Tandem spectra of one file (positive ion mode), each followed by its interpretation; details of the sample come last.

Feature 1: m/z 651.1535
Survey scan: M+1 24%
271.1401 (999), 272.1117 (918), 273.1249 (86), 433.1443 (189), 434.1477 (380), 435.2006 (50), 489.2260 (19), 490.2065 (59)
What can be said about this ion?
Best ion formula, uncertain: C29H31O17+. This scan alone may not settle the call. Eluted at 2816 s. Collision energy 35.

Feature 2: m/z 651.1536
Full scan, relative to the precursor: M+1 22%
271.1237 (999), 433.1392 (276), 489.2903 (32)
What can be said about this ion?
Best ion formula, uncertain: C29H31O17+. This scan alone may not settle the call. Much of the strong signal is not assigned to this ion. Eluted at 2814 s. Collision energy 35.

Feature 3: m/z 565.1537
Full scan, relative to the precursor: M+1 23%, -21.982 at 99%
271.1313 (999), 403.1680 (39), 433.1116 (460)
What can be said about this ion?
Best ion formula, uncertain: C26H29O14+. This scan alone may not settle the call. Eluted at 2824 s. Collision energy 35.

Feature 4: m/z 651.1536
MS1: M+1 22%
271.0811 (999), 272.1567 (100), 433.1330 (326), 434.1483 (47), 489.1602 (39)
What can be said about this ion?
Best ion formula, uncertain: C29H31O17+. This scan alone may not settle the call. Confidence 0.83. Eluted at 2814 s. Collision energy 35.
Chance of each structure: 0.19 Apigenin 7-O-(6''-malonyl-apiosyl-glucoside), O=C(O)CC(=O)OCC1OC(OCC2OC(Oc3cc(O)c4c(=O)cc(-c5ccc(O)cc5)oc4c3)C(O)C(O)C2O)C(O)C1O as [M+H]+; 0.07 O=C(O)CC(=O)OCC1OC(Oc2cc3c(O)cc(O)cc3[o+]c2-c2ccc(O)cc2)C(OC2OCC(O)C(O)C2O)C(O)C1O as [M]+; 0.06 Malonylapiin, O=C(O)CC(=O)OCC1OC(Oc2cc(O)c3c(=O)cc(-c4ccc(O)cc4)oc3c2)C(OC2OCC(O)(CO)C2O)C(O)C1O as [M+H]+; 0.68 not listed

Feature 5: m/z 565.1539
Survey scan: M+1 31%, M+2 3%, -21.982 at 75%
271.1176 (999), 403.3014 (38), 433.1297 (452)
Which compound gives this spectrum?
Best ion formula, uncertain: C26H29O14+. This scan alone may not settle the call. Confidence 0.88. Eluted at 2826 s. Collision energy 35.
Chance of each structure: 0.24 Apiin, O=c1cc(-c2ccc(O)cc2)oc2cc(OC3OC(CO)C(O)C(O)C3OC3OCC(O)(CO)C3O)cc(O)c12 as [M+H]+; 0.04 Pelargonidin 3-lathyroside, OCC1OC(Oc2cc3c(O)cc(O)cc3[o+]c2-c2ccc(O)cc2)C(OC2OCC(O)C(O)C2O)C(O)C1O as [M]+; 0.72 not listed

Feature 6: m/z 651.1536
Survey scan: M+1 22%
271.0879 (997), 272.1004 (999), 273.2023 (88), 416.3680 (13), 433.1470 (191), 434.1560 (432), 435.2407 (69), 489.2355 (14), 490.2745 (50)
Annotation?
Best ion formula, uncertain: C29H31O17+. This scan alone may not settle the call. Much of the strong signal is not assigned to this ion. Eluted at 2815 s. Collision energy 35.

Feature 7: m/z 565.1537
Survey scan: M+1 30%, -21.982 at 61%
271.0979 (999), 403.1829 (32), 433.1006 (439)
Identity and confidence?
Best ion formula, uncertain: C26H29O14+. This scan alone may not settle the call. Eluted at 2828 s. Collision energy 35.

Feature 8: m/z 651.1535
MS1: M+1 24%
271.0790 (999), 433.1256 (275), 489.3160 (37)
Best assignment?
Best ion formula, uncertain: C29H31O17+. This scan alone may not settle the call. Eluted at 2816 s. Collision energy 35.

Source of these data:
Listed for the study as a whole: Petroselinum crispum, blank sample
Instrument: LTQ-FT (Thermo Fisher Scientific)
Sample metadata: organism: Petroselinum crispum; treatment: cultivation shelf grown, 15N labeled; cultivar: Paramount
Study: LC-MS analysis of parsley
Repository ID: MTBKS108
